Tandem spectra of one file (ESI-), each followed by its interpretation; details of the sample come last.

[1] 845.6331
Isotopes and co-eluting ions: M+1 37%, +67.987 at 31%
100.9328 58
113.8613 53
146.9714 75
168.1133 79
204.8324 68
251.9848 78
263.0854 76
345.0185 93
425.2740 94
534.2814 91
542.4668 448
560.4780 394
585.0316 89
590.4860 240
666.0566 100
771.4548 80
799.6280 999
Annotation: Best ion formula, uncertain: C48H85N4O8-. It comes off at 6.6 min. CE 35.
Fragment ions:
  168.1133: C8H14N3O-
  425.2740: C21H37N4O5-
  534.2814: C27H40N3O8-
  542.4668: C34H60N3O2-
  590.4860: C35H64N3O4-
  799.6280: C47H83N4O6- (loss of CH2O2)

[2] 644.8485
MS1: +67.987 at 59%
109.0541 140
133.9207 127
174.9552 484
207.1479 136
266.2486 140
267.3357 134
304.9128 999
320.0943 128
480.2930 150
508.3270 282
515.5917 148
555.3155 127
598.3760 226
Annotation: Reads as inorganic or metal-containing ion. This scan alone may not settle the call. It comes off at 6.6 min. CE 35.

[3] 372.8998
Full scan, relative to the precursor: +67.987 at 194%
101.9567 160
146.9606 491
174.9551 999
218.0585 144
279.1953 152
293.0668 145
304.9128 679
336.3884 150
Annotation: Reads as inorganic or metal-containing ion. It comes off at 6.7 min. CE 35.

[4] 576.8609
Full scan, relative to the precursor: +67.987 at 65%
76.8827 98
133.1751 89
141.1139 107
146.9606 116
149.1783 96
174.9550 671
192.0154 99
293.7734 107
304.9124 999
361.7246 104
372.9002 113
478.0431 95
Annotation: Reads as inorganic or metal-containing ion. It comes off at 6.7 min. CE 35.

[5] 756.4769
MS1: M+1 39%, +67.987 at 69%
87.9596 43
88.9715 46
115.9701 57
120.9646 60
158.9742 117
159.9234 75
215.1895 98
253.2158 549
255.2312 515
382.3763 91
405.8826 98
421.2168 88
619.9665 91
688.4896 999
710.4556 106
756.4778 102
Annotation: Tentatively the lipid PE 32:1 (C37H72NO8P, [M-H+HCOONa]-). Another ion of the same compound would help confirm this. It comes off at 6.7 min. CE 35.
Fragment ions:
  255.2312: C16H31O2-
  756.4778: C38H72NNaO10P- precursor

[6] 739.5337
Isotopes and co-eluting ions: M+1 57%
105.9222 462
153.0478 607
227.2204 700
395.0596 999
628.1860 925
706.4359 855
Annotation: Best ion formula, uncertain: C42H75O10-. Another ion of the same compound would help confirm this. Much of the strong signal is not assigned to this ion. It comes off at 6.7 min. CE 35.

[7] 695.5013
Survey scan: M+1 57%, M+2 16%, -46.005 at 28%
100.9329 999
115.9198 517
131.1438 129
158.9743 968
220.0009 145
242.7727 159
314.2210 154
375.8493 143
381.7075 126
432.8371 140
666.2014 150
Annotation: Reads as inorganic or metal-containing ion. It comes off at 6.8 min. CE 35.

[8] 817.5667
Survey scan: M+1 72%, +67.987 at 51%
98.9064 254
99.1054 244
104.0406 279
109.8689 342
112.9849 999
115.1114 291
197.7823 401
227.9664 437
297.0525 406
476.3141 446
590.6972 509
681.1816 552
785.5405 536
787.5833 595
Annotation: Best ion formula, uncertain: C41H83N2NaO10P-. Another ion of the same compound would help confirm this. It comes off at 6.8 min. CE 35.
Fragment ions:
  112.9849: C2H2NaO4-
  115.1114: C7H15O-
  785.5405: C40H79N2NaO9P- (loss of CH4O)

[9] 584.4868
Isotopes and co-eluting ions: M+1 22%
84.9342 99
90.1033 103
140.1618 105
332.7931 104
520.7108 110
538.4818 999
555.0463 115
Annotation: Best ion formula, uncertain: C34H66NO6-. It comes off at 6.8 min. CE 35.
Fragment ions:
  538.4818: C33H64NO4- (loss of CH2O2)

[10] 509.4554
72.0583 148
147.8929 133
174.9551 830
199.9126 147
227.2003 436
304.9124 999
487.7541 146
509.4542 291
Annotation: Composition C32H61O4-; not identified further. Much of the strong signal is not assigned to this ion. The spectrum may be mixed. It comes off at 6.8 min. CE 35.

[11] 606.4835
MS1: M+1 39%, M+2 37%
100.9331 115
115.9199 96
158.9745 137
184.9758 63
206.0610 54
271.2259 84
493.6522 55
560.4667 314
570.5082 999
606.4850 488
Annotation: Likely formula C34H69NO5 ([M+Cl]-, ion C34H69ClNO5-). It comes off at 6.8 min. CE 35.
Fragment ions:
  271.2259: C16H31O3-
  570.5082: C34H68NO5- (loss of HCl)
  606.4850: C34H69ClNO5- precursor

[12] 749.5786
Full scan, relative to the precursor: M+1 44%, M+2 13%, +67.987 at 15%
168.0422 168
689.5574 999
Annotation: Likely the lipid SM 34:0;O2 (C39H81N2O6P, [M+HCOO]-). It comes off at 6.8 min. CE 35.
Fragment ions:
  168.0422: C4H11NO4P-
  689.5574: C38H78N2O6P- (loss of C2H4O2)

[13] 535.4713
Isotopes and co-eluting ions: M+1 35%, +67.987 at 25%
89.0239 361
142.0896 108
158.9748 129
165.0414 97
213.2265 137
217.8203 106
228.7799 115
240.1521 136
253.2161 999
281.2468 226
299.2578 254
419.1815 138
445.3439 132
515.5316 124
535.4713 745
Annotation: Best ion formula, uncertain: C34H63O4-. This scan alone may not settle the call. It comes off at 6.8 min. CE 35.
Fragment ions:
  89.0239: C3H5O3-
  253.2161: C16H29O2-
  281.2468: C18H33O2-
  299.2578: C18H35O3-
  535.4713: C34H63O4- precursor

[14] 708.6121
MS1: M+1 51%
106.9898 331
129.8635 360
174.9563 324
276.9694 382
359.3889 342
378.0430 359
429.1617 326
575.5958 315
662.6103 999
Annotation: Tentatively the lipid Cer 42:2;O3 (C42H81NO4, [M+HCOO]-). Much of the strong signal is not assigned to this ion. It comes off at 6.8 min. CE 35.

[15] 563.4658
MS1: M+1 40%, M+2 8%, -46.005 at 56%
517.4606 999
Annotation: Best ion formula, uncertain: C35H63O5-. It comes off at 6.9 min. CE 35.
Fragment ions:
  517.4606: C34H61O3- (loss of CH2O2)

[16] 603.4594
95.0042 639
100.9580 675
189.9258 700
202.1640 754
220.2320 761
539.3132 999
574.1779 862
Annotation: Composition C35H64NaO6-; not identified further. Another ion of the same compound would help confirm this. Much of the strong signal is not assigned to this ion. It comes off at 6.9 min. CE 35.

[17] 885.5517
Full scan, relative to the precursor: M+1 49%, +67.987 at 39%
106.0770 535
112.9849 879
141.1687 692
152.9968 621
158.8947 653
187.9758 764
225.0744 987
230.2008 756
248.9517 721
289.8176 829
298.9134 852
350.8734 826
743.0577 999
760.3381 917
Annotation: Best ion formula, uncertain: C47H82O13P-. This scan alone may not settle the call. Much of the strong signal is not assigned to this ion. It comes off at 6.9 min. CE 35.

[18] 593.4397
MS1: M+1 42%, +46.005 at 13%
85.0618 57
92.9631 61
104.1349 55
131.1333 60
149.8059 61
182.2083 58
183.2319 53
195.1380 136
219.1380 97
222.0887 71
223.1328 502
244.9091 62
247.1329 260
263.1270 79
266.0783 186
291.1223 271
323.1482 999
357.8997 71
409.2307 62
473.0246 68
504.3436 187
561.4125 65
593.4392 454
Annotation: Likely formula C35H62O7 ([M-H]-, ion C35H61O7-). It comes off at 6.9 min. CE 35.
Fragment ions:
  195.1380: C12H19O2-
  219.1380: C14H19O2-
  223.1328: C13H19O3-
  247.1329: C15H19O3-
  263.1270: C15H19O4-
  291.1223: C16H19O5-
  323.1482: C17H23O6-
  561.4125: C34H57O6- (loss of CH4O)
  593.4392: C35H61O7- precursor

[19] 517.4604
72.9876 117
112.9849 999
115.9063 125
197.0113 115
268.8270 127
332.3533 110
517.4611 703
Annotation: Composition C34H61O3-; not identified further. Another ion of the same compound would help confirm this. Much of the strong signal is not assigned to this ion. The spectrum may be mixed. It comes off at 6.9 min. CE 35.

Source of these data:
Source: Homo sapiens
Acquired on: Obitrap ID-X Tribrid
Time: 834 days post-mortem
Method: HILIC, negative ESI, metabolomics
Decomposition stage: Skeletonised
Clinical group: deceased body donor
Material: tibial bone
Title: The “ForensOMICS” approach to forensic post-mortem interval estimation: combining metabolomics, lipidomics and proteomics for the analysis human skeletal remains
